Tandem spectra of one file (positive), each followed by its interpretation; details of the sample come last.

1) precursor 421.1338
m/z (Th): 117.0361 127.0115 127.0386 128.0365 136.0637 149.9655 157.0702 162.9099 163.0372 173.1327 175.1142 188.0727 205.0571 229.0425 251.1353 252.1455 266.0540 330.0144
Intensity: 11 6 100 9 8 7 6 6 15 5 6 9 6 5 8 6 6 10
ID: [M+H]+ of C17H24O12; a weak lead is Cc1occc(=O)c1OC1OC(COC2OCC(O)(CO)C2O)C(O)C(O)C1O or something close to it. (p = 0.58). tR 2.0 min.
Possible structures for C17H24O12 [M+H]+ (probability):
- Cc1oc(=O)ccc1OC1OC(COC2OCC(O)(CO)C2O)C(O)C(O)C1O 14%
- Cc1occc(=O)c1OC1OC(COC2OCC(O)(CO)C2O)C(O)C(O)C1O 7%
- none of these 79%
Annotated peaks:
- 173.1327: C13H17+
- 127.0386: C6H7O3+

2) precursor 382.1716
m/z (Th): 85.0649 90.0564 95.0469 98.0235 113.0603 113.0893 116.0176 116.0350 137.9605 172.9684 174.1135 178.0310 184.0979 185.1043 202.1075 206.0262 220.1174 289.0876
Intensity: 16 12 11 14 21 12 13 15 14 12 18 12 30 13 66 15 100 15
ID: Best ion formula, uncertain: C15H28NO10+. (p = 0.57). tR 2.1 min.
Possible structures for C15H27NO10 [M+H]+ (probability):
- CC(C)(COC1OC(CO)C(O)C(O)C1O)C(O)C(=O)NCCC(=O)O 14%
- none of these 86%
Annotated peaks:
- 220.1174: C9H18NO5+ (C6H10O5 lost)
- 202.1075: C9H16NO4+ (C6H12O6 lost)
- 184.0979: C9H14NO3+ (C6H14O7 lost)
- 174.1135: C8H16NO3+
- 116.0350: C4H6NO3+
- 113.0603: C6H9O2+
- 98.0235: C4H4NO2+
- 85.0649: C5H9O+

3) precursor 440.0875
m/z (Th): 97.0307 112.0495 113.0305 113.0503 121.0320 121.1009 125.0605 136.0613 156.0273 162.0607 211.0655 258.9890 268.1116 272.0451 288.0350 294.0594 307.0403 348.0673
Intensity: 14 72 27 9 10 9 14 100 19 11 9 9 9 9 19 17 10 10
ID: By mass alone: 125.0605 C7H9O2+, 121.1009 C9H13+, 112.0495 C4H6N3O+. Ranked ion formulas (unconfirmed): C16H18N5O8S+ (score 0.17, explains 92%). tR 2.1 min.

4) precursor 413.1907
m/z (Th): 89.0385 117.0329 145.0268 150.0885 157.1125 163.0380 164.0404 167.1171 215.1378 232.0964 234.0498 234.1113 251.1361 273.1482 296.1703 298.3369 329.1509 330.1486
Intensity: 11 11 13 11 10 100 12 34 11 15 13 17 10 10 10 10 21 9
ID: Likely formula C19H28N2O8 ([M+H]+, ion C19H29N2O8+). Likely class: Cinnamic acids and derivatives. This scan alone may not settle the call. (p = 0.89). tR 2.1 min.
Possible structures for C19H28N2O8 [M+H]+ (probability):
- O=C(C=Cc1ccc(O)c(O)c1)NCCCCNCC(=O)C(O)C(O)C(O)CO (in silico) 15%
- none of these 85%
Annotated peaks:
- 329.1509: C18H21N2O4+ (CH8O4 lost)
- 273.1482: C17H21O3+ (C2H8N2O5 lost)
- 234.1113: C13H16NO3+ (C6H13NO5 lost)
- 232.0964: C13H14NO3+ (C6H15NO5 lost)
- 215.1378: C10H19N2O3+ (C9H10O5 lost)
- 167.1171: C9H15N2O+
- 163.0380: C9H7O3+
- 117.0329: C8H5O+
- 89.0385: C7H5+

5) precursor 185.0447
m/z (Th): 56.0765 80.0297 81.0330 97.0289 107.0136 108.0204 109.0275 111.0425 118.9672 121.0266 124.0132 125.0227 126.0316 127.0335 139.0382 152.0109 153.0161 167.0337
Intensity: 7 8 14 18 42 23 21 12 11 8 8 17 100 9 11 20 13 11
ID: [M+H]+ of C8H8O5; a weak lead is 4-O-methylgallic acid, COc1c(O)cc(C(=O)O)cc1O or something close to it. Likely class: Benzene and substituted derivatives. (p = 0.55). tR 2.2 min.
Possible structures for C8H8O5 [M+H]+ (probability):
- 3-O-methylgallic acid, COc1cc(C(=O)O)cc(O)c1O 30%
- 4-O-methylgallic acid, COc1c(O)cc(C(=O)O)cc1O 14%
- Methylgallate, COC(=O)c1cc(O)c(O)c(O)c1 12%
- none of these 44%
Annotated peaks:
- 167.0337: C8H7O4+ (H2O lost)
- 139.0382: C7H7O3+ (CH2O2 lost)
- 125.0227: C6H5O3+ (C2H4O2 lost)
- 109.0275: C6H5O2+ (C2H4O3 lost)
- 97.0289: C5H5O2+ (C3H4O3 lost)
- 81.0330: C5H5O+ (C3H4O4 lost)

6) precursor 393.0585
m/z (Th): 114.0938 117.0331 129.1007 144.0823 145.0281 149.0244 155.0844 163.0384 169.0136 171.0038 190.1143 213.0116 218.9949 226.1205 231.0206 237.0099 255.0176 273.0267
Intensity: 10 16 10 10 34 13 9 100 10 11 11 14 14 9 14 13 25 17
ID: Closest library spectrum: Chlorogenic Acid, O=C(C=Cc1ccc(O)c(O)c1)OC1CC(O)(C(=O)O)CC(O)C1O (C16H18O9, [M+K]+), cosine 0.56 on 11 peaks; too weak to name it. tR 2.4 min.

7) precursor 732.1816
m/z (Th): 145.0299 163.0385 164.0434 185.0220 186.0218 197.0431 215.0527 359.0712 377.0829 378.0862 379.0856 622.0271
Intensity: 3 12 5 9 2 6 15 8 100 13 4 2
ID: The ion is C32H36NaO18+. What was isolated is the M+1 isotope of that ion. (p = 0.91). tR 2.4 min.

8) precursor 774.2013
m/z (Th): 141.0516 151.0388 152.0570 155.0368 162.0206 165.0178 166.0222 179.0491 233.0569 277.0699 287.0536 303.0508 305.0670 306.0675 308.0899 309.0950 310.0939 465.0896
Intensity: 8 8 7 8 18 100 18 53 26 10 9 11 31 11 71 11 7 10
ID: Likely formula C31H39N3O18S ([M+H]+, ion C31H40N3O18S+). Likely class: Carboxylic acids and derivatives. (p = 0.89). tR 2.4 min.
Annotated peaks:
- 233.0569: C11H9N2O4+
- 165.0178: C8H5O4+
- 155.0368: C4H11O4S+
- 151.0388: C8H7O3+
- 141.0516: C2H9N2O5+

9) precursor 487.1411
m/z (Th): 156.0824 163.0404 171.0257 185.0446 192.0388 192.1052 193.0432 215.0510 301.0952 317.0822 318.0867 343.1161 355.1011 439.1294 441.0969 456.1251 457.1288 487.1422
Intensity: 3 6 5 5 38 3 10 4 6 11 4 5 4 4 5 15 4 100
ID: Likely formula C19H28O13 ([M+Na]+, ion C19H28NaO13+). Likely class: Organooxygen compounds. (p = 0.79). tR 2.5 min.
Possible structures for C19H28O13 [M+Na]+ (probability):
- COc1cc(OC2OC(COC3OCC(O)(CO)C3O)C(O)C(O)C2O)cc(OC)c1O 15%
- COc1cc(OC2OC(COC3OCC(O)(CO)C3O)C(O)C(O)C2O)cc(O)c1OC 5%
- COc1cc(OC2OC(COC3OC(CO)C(O)C3O)C(O)C(O)C2O)cc(OC)c1O 4%
- none of these 76%
Annotated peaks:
- 487.1422: C19H28NaO13+ precursor
- 441.0969: C17H22NaO12+ (C2H6O lost)
- 317.0822: C11H18NaO9+ (C8H10O4 lost)
- 215.0510: C7H12NaO6+
- 185.0446: C8H9O5+
- 171.0257: C5H8NaO5+

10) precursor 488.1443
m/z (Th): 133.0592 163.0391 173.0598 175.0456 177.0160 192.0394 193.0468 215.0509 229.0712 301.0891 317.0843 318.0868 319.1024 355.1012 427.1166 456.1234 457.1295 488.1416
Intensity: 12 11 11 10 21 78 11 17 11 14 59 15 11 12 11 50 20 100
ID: Best ion formula, uncertain: C19H28NaO13+. What was isolated is the M+1 isotope of that ion. (p = 0.81). tR 2.6 min.

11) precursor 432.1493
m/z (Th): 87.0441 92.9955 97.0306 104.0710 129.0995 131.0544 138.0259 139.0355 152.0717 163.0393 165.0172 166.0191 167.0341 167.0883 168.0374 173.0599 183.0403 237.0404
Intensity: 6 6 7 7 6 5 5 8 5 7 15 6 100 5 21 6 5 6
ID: By mass alone: 104.0710 C4H10NO2+, 87.0441 C4H7O2+. tR 2.6 min.

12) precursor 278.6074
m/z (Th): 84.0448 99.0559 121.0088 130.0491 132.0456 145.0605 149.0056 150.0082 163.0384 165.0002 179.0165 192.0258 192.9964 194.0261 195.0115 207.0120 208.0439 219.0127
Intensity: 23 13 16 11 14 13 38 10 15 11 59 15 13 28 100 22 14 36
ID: Unassigned. tR 2.7 min.

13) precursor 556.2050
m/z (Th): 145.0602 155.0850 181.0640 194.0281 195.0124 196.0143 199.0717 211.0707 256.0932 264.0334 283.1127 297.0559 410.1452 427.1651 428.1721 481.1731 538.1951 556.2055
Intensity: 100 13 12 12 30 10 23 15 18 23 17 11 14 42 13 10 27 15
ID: Precursor loses H2O to 538.1951, C6H10O4 to 410.1452. By mass alone: 145.0602 C5H9N2O3+. Ranked ion formulas (unconfirmed): C26H30N5O9+ (score 0.38, explains 97%); C31H30N3O7+ (score 0.29, explains 93%); C29H31N3NaO7+ (score 0.15, explains 97%). tR 2.7 min.

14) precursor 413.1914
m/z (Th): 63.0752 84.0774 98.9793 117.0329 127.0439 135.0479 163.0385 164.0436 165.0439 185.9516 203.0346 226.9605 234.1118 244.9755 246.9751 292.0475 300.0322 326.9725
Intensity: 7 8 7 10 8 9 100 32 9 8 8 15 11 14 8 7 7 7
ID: Likely formula C19H28N2O8 ([M+H]+, ion C19H29N2O8+). This scan alone may not settle the call. (p = 0.89). tR 2.9 min.
Possible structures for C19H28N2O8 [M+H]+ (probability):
- O=C(C=Cc1ccc(O)c(O)c1)NCCCCNCC(=O)C(O)C(O)C(O)CO (in silico) 13%
- none of these 87%
Annotated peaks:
- 234.1118: C13H16NO3+ (C6H13NO5 lost)
- 203.0346: C11H7O4+
- 163.0385: C9H7O3+
- 117.0329: C8H5O+

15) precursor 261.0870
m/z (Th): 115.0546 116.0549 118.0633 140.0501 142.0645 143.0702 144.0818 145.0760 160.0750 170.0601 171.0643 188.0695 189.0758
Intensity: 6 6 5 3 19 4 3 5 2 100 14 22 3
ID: Tentatively O=C(O)C1Cc2c([nH]c3ccccc23)C(C(=O)O)N1 (C13H12N2O4, [M+H]+). (p = 0.57). tR 3.3 min.
Possible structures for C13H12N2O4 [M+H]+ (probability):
- O=C(O)C1Cc2c([nH]c3ccccc23)C(C(=O)O)N1 57%
- none of these 43%
Annotated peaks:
- 188.0695: C11H10NO2+ (C2H3NO2 lost)
- 170.0601: C11H8NO+ (C2H5NO3 lost)
- 145.0760: C9H9N2+ (C4H4O4 lost)
- 142.0645: C10H8N+ (C3H5NO4 lost)
- 115.0546: C9H7+ (C4H6N2O4 lost)

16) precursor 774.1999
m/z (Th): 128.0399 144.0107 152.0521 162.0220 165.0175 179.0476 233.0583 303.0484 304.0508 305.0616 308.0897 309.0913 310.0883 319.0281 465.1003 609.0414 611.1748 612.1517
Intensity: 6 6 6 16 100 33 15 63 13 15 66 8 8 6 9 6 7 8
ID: Likely formula C31H39N3O18S ([M+H]+, ion C31H40N3O18S+). Likely class: Carboxylic acids and derivatives. (p = 0.89). tR 3.4 min.
Annotated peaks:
- 165.0175: C8H5O4+
- 162.0220: C5H8NO3S+
- 152.0521: C8H10NS+
- 144.0107: C5H6NO2S+

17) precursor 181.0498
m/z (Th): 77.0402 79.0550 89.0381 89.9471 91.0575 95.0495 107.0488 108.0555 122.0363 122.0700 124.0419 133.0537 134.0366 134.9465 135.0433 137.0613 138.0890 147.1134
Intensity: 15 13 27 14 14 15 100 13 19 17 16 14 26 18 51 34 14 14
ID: Likely formula C9H8O4 ([M+H]+, ion C9H9O4+). (p = 0.76). tR 3.4 min.
Annotated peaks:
- 135.0433: C8H7O2+ (CH2O2 lost)
- 107.0488: C7H7O+ (C2H2O3 lost)
- 95.0495: C6H7O+ (C3H2O3 lost)
- 89.0381: C7H5+ (C2H4O4 lost)
- 79.0550: C6H7+ (C3H2O4 lost)

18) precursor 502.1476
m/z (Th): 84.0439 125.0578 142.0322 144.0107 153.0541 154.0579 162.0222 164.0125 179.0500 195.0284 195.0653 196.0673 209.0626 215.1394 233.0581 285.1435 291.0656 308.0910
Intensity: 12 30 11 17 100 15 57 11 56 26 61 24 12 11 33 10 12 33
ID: Best ion formula, uncertain: C20H28N3O10S+. Likely class: Carboxylic acids and derivatives. This scan alone may not settle the call. (p = 0.87). tR 3.4 min.
Annotated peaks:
- 215.1394: C10H19N2O3+
- 209.0626: C11H13O2S+
- 195.0653: C10H11O4+
- 195.0284: C9H7O5+
- 179.0500: C13H7O+
- 162.0222: C5H8NO3S+
- 153.0541: C8H9O3+
- 144.0107: C5H6NO2S+
- 142.0322: C6H8NOS+
- 84.0439: C4H6NO+

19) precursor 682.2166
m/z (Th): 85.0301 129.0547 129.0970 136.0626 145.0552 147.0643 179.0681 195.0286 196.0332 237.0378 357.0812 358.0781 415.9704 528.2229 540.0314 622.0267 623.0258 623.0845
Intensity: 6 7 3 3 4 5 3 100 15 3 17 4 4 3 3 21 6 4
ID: Best ion formula, uncertain: C27H40NO19+. (p = 0.55). tR 3.4 min.
Annotated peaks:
- 358.0781: C14H16NO10+
- 357.0812: C15H17O10+
- 195.0286: C9H7O5+
- 147.0643: C6H11O4+
- 129.0547: C6H9O3+

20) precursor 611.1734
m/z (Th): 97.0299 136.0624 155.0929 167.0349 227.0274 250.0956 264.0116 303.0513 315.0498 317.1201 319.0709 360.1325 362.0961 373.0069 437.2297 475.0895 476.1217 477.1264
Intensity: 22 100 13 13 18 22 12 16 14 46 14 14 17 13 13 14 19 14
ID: Best ion formula, uncertain: C21H28N10O10P+. (p = 0.58). tR 3.5 min.
Possible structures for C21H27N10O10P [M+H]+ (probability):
- COC1C(O)C(COP(=O)(O)OC2C(O)C(CO)OC2n2cnc3c(N)ncnc32)OC1n1cnc2c(N)ncnc21 10%
- none of these 90%
Annotated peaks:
- 155.0929: C6H11N4O+

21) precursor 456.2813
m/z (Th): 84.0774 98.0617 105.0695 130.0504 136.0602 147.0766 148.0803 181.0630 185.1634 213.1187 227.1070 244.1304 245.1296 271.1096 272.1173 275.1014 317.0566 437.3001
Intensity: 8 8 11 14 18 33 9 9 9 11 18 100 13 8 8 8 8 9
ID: Likely formula C21H37N5O6 ([M+H]+, ion C21H38N5O6+). This scan alone may not settle the call. (p = 0.85). tR 3.6 min.
Annotated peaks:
- 245.1296: C14H17N2O2+
- 227.1070: C15H15O2+
- 213.1187: C5H17N4O5+
- 147.0766: C5H11N2O3+
- 136.0602: C4H10NO4+
- 130.0504: C5H8NO3+
- 105.0695: C8H9+

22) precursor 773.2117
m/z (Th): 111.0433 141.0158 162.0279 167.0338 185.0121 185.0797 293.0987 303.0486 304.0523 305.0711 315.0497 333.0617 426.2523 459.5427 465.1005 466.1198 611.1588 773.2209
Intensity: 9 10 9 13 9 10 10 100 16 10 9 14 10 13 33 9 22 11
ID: [M+H]+ of C33H40O21; probably quercetin 3-rutinoside-7-galactoside, CC1OC(OCC2OC(Oc3c(-c4ccc(O)c(O)c4)oc4cc(OC5OC(CO)C(O)C(O)C5O)cc(O)c4c3=O)C(O)C(O)C2O)C(O)C(O)C1O or a near isomer. (p = 0.83). tR 3.6 min.
Annotated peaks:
- 773.2209: C33H41O21+ precursor
- 611.1588: C27H31O16+ (C6H10O5 lost)
- 465.1005: C21H21O12+
- 333.0617: C16H13O8+
- 315.0497: C16H11O7+
- 305.0711: C8H17O12+
- 303.0486: C15H11O7+
- 185.0797: C9H13O4+
- 167.0338: C8H7O4+
- 111.0433: C6H7O2+

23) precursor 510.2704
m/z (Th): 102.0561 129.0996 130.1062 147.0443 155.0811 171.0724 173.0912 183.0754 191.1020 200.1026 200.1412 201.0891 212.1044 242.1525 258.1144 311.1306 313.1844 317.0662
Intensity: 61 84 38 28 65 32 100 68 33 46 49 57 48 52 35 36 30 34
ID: By mass alone: 102.0561 C4H8NO2+. tR 3.7 min.

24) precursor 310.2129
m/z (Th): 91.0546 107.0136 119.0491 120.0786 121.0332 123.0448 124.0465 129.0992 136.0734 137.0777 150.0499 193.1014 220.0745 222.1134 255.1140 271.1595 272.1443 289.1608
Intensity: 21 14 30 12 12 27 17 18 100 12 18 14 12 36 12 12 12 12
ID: Best ion formula, uncertain: C16H28N3O3+. Much of the strong signal is not assigned to this ion. tR 3.8 min.

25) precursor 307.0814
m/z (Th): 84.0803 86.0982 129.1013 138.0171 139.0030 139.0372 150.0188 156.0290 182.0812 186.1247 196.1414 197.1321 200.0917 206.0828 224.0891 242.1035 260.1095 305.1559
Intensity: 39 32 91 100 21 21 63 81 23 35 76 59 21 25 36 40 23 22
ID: By mass alone: 84.0803 C5H10N+. tR 3.8 min.

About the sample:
Source: Solanum tuberosum
Instrument: maXis Impact
Run details: flesh color: Purple; material: potato tuber; strain: Purple Majesty; method: C18 reversed-phase, positive polarity, maXis Impact; treatment: Microwaved
Data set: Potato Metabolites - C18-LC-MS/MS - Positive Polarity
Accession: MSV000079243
